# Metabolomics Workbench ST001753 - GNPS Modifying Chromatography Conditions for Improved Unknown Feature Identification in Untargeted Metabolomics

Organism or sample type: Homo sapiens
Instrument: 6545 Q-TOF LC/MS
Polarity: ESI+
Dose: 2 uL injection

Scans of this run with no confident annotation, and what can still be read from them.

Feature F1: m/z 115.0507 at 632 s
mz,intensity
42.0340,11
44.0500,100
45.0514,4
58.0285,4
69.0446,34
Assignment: Precursor loses CH2O2 to 69.0446. Low-mass fragments fit 69.0446 C3H5N2+, 44.0500 C2H6N+, 42.0340 C2H4N+.

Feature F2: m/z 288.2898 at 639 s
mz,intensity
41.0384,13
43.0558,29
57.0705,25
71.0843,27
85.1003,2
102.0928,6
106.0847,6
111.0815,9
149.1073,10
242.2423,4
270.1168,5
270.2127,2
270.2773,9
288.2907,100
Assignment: Composition C17H38NO2+; not identified further.

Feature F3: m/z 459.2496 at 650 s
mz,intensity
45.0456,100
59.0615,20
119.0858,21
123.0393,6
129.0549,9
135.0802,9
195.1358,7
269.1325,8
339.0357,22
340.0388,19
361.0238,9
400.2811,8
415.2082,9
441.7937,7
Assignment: Low-mass fragments fit 135.0802 C9H11O+, 129.0549 C6H9O3+, 119.0858 C9H11+.
